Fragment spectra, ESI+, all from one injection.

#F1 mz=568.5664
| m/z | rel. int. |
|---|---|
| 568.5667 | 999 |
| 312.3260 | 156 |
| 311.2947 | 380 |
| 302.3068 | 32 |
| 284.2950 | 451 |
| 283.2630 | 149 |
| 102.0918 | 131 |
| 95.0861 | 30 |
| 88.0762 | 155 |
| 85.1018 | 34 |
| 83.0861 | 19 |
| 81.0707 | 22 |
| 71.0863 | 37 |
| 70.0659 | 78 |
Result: The ion is C36H74NO3+. tR 843 s.

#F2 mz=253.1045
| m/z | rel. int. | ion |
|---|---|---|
| 253.1049 | 944 | precursor |
| 227.2838 | 49 |  |
| 195.0994 | 396 | C9H16NaO3+ (C2H2O2 lost) |
| 195.0632 | 105 | C8H12NaO4+ (C3H6O lost) |
| 184.8890 | 610 |  |
| 181.0829 | 62 |  |
| 179.0682 | 361 | C8H12NaO3+ (C3H6O2 lost) |
| 137.0968 | 51 | C9H13O+ |
| 137.0575 | 310 | C6H10NaO2+ |
| 131.0080 | 175 |  |
| 123.0807 | 99 | C8H11O+ |
| 123.0419 | 999 | C5H8NaO2+ |
| 121.0624 | 113 | C6H10NaO+ |
| 111.0808 | 62 | C7H11O+ |
| 109.1018 | 83 | C8H13+ |
| 107.0856 | 68 | C8H11+ |
| 95.0864 | 78 | C7H11+ |
| 81.0705 | 81 | C6H9+ |
Result: Likely formula C11H18O5 ([M+Na]+, ion C11H18NaO5+). tR 818 s.

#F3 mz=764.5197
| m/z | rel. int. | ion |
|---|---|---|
| 722.4828 | 215 |  |
| 624.5039 | 389 |  |
| 602.5170 | 115 | C38H68NO4+ |
| 503.4193 | 79 |  |
| 501.3959 | 88 | C32H53O4+ |
| 500.3959 | 87 |  |
| 483.3882 | 59 |  |
| 237.1531 | 286 |  |
| 236.1494 | 791 | C10H22NO5+ |
| 164.0084 | 894 | C2H8NNaO4P+ |
| 144.1025 | 186 | C7H14NO2+ |
| 120.9665 | 999 |  |
| 95.0857 | 173 | C7H11+ |
| 93.0705 | 58 | C7H9+ |
| 87.0445 | 68 | C4H7O2+ |
| 83.0861 | 123 | C6H11+ |
| 81.0705 | 208 | C6H9+ |
| 79.0548 | 81 | C6H7+ |
Result: The ion is C41H76NNaO8P+. Class: Glycerophospholipids. tR 841 s.

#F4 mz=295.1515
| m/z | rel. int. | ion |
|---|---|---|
| 295.1516 | 999 | precursor |
| 250.1634 | 92 |  |
| 249.1094 | 35 |  |
| 237.1098 | 515 | C11H18NaO4+ (C3H6O lost) |
| 235.1306 | 77 | C12H20NaO3+ (C2H4O2 lost) |
| 223.0949 | 31 | C10H16NaO4+ (C4H8O lost) |
| 221.1146 | 48 |  |
| 207.0992 | 73 | C10H16NaO3+ (C4H8O2 lost) |
| 195.0992 | 177 | C9H16NaO3+ |
| 181.0837 | 62 | C8H14NaO3+ |
| 179.1044 | 39 | C9H16NaO2+ |
| 179.0677 | 191 | C8H12NaO3+ |
| 177.0891 | 63 | C9H14NaO2+ |
| 158.9642 | 141 |  |
| 137.0576 | 43 | C6H10NaO2+ |
| 123.0419 | 343 | C5H8NaO2+ |
| 95.0863 | 32 | C7H11+ |
| 90.9772 | 371 |  |
Result: Tentative composition C14H24NaO5+. tR 832 s.

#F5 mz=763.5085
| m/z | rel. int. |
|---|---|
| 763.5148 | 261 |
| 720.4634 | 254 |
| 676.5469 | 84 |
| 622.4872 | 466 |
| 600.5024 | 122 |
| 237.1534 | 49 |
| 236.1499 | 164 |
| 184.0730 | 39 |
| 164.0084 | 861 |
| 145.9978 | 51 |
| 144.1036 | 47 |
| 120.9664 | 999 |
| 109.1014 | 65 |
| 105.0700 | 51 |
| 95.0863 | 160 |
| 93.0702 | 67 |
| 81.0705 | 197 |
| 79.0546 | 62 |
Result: Formula: undetermined. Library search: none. tR 817 s.

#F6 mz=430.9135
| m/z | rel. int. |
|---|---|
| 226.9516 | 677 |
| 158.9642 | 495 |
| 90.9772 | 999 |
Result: Reads as salt cluster ion (C6H6O12Na7+). tR 828 s.

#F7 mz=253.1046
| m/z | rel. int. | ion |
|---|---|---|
| 253.1048 | 999 | precursor |
| 195.1001 | 571 | C9H16NaO3+ (C2H2O2 lost) |
| 195.0631 | 161 | C8H12NaO4+ (C3H6O lost) |
| 184.9798 | 105 |  |
| 184.8892 | 260 |  |
| 179.0685 | 327 | C8H12NaO3+ (C3H6O2 lost) |
| 153.0912 | 96 | C9H13O2+ |
| 137.0576 | 370 | C6H10NaO2+ |
| 131.0081 | 112 |  |
| 125.0217 | 109 | C4H6NaO3+ |
| 123.0811 | 196 | C8H11O+ |
| 123.0421 | 704 | C5H8NaO2+ |
| 121.0631 | 141 | C6H10NaO+ |
| 111.0804 | 82 | C7H11O+ |
| 109.1016 | 133 | C8H13+ |
| 109.0653 | 118 | C7H9O+ |
| 97.0654 | 83 | C6H9O+ |
| 95.0861 | 135 | C7H11+ |
Result: Likely formula C11H18O5 ([M+Na]+, ion C11H18NaO5+). tR 844 s.

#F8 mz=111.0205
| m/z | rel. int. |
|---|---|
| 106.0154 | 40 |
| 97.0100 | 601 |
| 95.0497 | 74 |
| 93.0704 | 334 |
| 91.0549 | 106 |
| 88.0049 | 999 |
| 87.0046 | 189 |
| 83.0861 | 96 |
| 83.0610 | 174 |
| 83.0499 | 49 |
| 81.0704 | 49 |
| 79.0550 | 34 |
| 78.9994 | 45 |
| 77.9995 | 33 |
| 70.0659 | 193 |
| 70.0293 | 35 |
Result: Formula: undetermined. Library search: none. tR 841 s.

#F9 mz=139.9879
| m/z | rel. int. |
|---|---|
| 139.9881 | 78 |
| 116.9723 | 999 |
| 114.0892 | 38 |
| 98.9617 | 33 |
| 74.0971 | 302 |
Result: Likely inorganic or metal-containing ion. This scan alone may not settle the call. tR 829 s.

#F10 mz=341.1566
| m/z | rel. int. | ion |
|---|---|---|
| 341.1568 | 999 | precursor |
| 267.1207 | 134 | C12H20NaO5+ (C3H6O2 lost) |
| 253.1050 | 108 | C11H18NaO5+ (C4H8O2 lost) |
| 237.1091 | 147 |  |
| 211.0940 | 106 | C9H16NaO4+ |
| 209.0785 | 267 | C9H14NaO4+ |
| 205.0445 | 68 |  |
| 197.0795 | 59 | C8H14NaO4+ |
| 195.0999 | 60 | C9H16NaO3+ |
| 193.0837 | 187 | C9H14NaO3+ |
| 183.0630 | 113 | C7H12NaO4+ |
| 181.0837 | 133 | C8H14NaO3+ |
| 179.0684 | 73 | C8H12NaO3+ |
| 137.0576 | 212 | C6H10NaO2+ |
| 123.0813 | 58 | C8H11O+ |
| 123.0420 | 370 | C5H8NaO2+ |
| 109.1016 | 64 | C8H13+ |
| 103.0133 | 71 |  |
Result: Likely formula C15H26O7 ([M+Na]+, ion C15H26NaO7+). tR 827 s.

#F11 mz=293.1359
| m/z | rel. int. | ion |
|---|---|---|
| 293.1361 | 999 | precursor |
| 235.1310 | 41 | C12H20NaO3+ (C2H2O2 lost) |
| 235.0943 | 184 | C11H16NaO4+ (C3H6O lost) |
| 233.1151 | 33 | C12H18NaO3+ (C2H4O2 lost) |
| 216.1273 | 31 |  |
| 205.1563 | 32 | C12H22NaO+ (C2O4 lost) |
| 179.0676 | 51 |  |
| 177.0879 | 45 |  |
| 131.0086 | 30 |  |
| 125.1074 | 48 |  |
| 123.0806 | 70 | C8H11O+ |
| 123.0419 | 81 | C5H8NaO2+ |
| 119.0857 | 38 | C9H11+ |
| 109.1013 | 34 | C8H13+ |
| 107.0860 | 32 | C8H11+ |
| 98.0589 | 26 |  |
| 95.0859 | 35 | C7H11+ |
| 82.9230 | 27 |  |
Result: Tentative composition C14H22NaO5+. Another ion of the same compound would help confirm this. tR 844 s.

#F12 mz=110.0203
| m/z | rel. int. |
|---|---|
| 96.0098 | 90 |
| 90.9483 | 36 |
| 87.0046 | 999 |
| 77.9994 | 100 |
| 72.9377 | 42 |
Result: Reads as magnesium adduct ion (MgC2H4N3O+). tR 834 s.

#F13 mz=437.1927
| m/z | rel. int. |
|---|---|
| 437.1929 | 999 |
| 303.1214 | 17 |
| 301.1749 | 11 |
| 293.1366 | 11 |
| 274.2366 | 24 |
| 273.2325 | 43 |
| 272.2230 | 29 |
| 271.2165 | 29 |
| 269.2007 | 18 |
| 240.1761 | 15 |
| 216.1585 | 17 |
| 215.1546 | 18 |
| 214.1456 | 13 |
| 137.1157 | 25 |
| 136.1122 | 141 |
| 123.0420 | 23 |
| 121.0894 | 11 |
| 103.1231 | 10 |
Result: Formula: undetermined. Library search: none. tR 826 s.

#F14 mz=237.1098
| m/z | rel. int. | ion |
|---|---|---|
| 237.1099 | 999 | precursor |
| 206.0600 | 40 |  |
| 179.1062 | 222 |  |
| 179.0681 | 235 | C8H12NaO3+ (C3H6O lost) |
| 177.1280 | 70 |  |
| 177.0893 | 72 | C9H14NaO2+ (C2H4O2 lost) |
| 161.1323 | 47 |  |
| 149.0966 | 57 | C10H13O+ (CH5NaO3 lost) |
| 137.0959 | 190 | C9H13O+ |
| 132.9873 | 53 |  |
| 123.0808 | 134 | C8H11O+ |
| 123.0420 | 187 | C5H8NaO2+ |
| 121.1013 | 75 | C9H13+ |
| 119.0859 | 51 | C9H11+ |
| 109.1015 | 87 | C8H13+ |
| 107.0861 | 59 | C8H11+ |
| 95.0861 | 93 | C7H11+ |
| 93.0704 | 39 | C7H9+ |
Result: Likely formula C11H18O4 ([M+Na]+, ion C11H18NaO4+). tR 847 s.

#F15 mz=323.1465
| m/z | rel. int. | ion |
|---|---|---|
| 323.1467 | 999 | precursor |
| 277.1408 | 46 |  |
| 265.1047 | 201 |  |
| 263.1267 | 24 | C13H20NaO4+ (C2H4O2 lost) |
| 237.1100 | 23 | C11H18NaO4+ (C4H6O2 lost) |
| 235.1305 | 149 | C12H20NaO3+ (C3H4O3 lost) |
| 219.0990 | 24 |  |
| 209.0785 | 40 | C9H14NaO4+ |
| 193.0836 | 41 | C9H14NaO3+ |
| 191.0673 | 28 |  |
| 177.0885 | 51 | C9H14NaO2+ |
| 137.0580 | 24 | C6H10NaO2+ |
| 123.0808 | 34 | C8H11O+ |
| 123.0420 | 62 | C5H8NaO2+ |
| 95.0861 | 22 | C7H11+ |
| 91.0547 | 34 | C7H7+ |
Result: Likely formula C15H24O6 ([M+Na]+, ion C15H24NaO6+). tR 846 s.

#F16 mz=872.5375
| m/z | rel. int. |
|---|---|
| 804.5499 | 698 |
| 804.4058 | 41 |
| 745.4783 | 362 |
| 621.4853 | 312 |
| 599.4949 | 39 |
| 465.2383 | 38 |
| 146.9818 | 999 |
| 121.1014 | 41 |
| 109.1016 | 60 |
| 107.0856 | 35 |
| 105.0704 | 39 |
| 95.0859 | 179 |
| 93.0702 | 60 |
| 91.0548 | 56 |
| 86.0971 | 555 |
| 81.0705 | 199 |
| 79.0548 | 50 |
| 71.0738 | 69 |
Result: Formula: undetermined. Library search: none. tR 824 s.

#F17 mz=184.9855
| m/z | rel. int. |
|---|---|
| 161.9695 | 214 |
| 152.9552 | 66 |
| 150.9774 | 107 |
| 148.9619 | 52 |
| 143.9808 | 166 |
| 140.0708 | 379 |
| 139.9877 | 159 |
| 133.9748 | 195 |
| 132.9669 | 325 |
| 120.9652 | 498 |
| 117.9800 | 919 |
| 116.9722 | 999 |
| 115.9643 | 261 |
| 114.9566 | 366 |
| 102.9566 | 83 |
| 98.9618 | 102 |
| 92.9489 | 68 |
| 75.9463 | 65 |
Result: Likely inorganic or metal-containing ion. tR 825 s.

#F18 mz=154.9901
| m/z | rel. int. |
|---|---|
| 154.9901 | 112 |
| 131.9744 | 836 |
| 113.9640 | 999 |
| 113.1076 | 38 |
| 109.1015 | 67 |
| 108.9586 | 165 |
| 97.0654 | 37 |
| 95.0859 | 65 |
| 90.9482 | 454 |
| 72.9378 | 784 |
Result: Likely inorganic or metal-containing ion. tR 819 s.

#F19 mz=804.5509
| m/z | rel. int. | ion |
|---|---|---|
| 804.5489 | 321 | precursor |
| 745.4784 | 390 |  |
| 621.4858 | 666 |  |
| 599.5030 | 89 | C37H68NaO4+ |
| 146.9818 | 999 | C2H5NaO4P+ |
| 133.1014 | 32 |  |
| 121.1017 | 37 |  |
| 109.1017 | 64 | C8H13+ |
| 107.0859 | 54 | C8H11+ |
| 105.0704 | 34 |  |
| 95.0861 | 202 | C7H11+ |
| 93.0704 | 81 | C7H9+ |
| 91.0548 | 41 | C7H7+ |
| 86.0970 | 645 | C5H12N+ |
| 83.0863 | 38 |  |
| 81.0705 | 241 | C6H9+ |
| 79.0549 | 74 | C6H7+ |
| 71.0737 | 78 |  |
Result: A weak lead: PC 36:4, C44H80NO8P, [M+Na]+. tR 839 s.

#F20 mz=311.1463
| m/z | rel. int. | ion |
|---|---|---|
| 311.1470 | 999 | precursor |
| 266.1382 | 42 |  |
| 253.1050 | 115 | C11H18NaO5+ (C3H6O lost) |
| 237.1097 | 449 |  |
| 195.0995 | 43 | C9H16NaO3+ |
| 193.0841 | 68 | C9H14NaO3+ |
| 181.0834 | 144 | C8H14NaO3+ |
| 179.0681 | 67 | C8H12NaO3+ |
| 175.0343 | 178 |  |
| 137.0573 | 107 | C6H10NaO2+ |
| 125.0212 | 51 | C4H6NaO3+ |
| 123.0419 | 528 | C5H8NaO2+ |
| 121.0628 | 41 | C6H10NaO+ |
| 111.1174 | 42 | C8H15+ |
| 109.1015 | 87 | C8H13+ |
| 97.1015 | 76 | C7H13+ |
| 95.0860 | 69 | C7H11+ |
| 83.0861 | 79 | C6H11+ |
Result: Likely formula C14H24O6 ([M+Na]+, ion C14H24NaO6+). tR 824 s.

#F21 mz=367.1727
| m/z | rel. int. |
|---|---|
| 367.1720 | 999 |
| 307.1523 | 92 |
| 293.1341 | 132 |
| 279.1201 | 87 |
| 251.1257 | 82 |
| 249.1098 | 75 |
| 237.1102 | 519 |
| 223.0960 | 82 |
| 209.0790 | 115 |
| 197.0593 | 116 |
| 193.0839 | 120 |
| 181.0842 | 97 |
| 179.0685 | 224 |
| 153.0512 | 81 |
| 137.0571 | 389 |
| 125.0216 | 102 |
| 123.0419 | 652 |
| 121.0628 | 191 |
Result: Mass differences fit C2H4O2 to 307.1523. Formula: undetermined. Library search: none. tR 816 s.

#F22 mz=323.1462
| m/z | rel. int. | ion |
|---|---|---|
| 309.8303 | 120 |  |
| 308.3296 | 105 |  |
| 267.1204 | 324 |  |
| 251.1263 | 180 | C12H20NaO4+ (C3H4O2 lost) |
| 251.0892 | 130 | C11H16NaO5+ (C4H8O lost) |
| 237.1104 | 999 | C11H18NaO4+ (C4H6O2 lost) |
| 209.0789 | 299 | C9H14NaO4+ |
| 206.7994 | 109 |  |
| 199.7929 | 124 |  |
| 195.1006 | 104 | C9H16NaO3+ |
| 193.0836 | 111 | C9H14NaO3+ |
| 189.0492 | 120 |  |
| 181.0832 | 142 |  |
| 179.0685 | 218 | C8H12NaO3+ |
| 163.0730 | 125 | C8H12NaO2+ |
| 123.0804 | 123 | C8H11O+ |
| 123.0420 | 577 | C5H8NaO2+ |
| 83.9060 | 103 |  |
Result: Likely formula C15H24O6 ([M+Na]+, ion C15H24NaO6+). This scan alone may not settle the call. tR 822 s.

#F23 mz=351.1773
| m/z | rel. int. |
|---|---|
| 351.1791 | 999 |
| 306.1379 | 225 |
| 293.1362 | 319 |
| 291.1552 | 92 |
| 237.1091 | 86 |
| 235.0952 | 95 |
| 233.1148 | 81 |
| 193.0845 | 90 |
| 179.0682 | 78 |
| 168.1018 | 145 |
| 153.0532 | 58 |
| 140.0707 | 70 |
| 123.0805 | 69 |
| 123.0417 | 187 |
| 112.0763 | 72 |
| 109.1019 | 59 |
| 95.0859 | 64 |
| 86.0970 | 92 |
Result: Formula: undetermined. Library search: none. tR 844 s.

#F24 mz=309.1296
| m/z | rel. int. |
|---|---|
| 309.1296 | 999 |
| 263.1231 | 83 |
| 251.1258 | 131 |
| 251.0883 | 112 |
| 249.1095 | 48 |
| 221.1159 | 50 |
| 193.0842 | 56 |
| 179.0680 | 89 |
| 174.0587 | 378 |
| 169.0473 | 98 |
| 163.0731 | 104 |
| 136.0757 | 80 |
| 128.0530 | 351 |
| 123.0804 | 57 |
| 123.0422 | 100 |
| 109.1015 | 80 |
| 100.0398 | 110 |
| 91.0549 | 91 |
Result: Mass differences fit C2H4O2 to 249.1095, C6H10O4 to 163.0731. Candidate ion formulas, none certain: C12H25N2O3S2+ (60% of fragment height). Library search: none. tR 838 s.

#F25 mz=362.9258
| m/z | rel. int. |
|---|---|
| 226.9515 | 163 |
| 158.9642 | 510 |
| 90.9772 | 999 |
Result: Reads as salt cluster ion (C5H5O10Na6+). tR 829 s.

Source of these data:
Acquired on: Q Exactive
Study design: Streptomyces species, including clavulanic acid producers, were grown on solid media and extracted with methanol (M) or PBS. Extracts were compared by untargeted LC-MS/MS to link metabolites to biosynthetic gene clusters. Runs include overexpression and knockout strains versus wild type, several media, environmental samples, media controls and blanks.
Run type: blank
Data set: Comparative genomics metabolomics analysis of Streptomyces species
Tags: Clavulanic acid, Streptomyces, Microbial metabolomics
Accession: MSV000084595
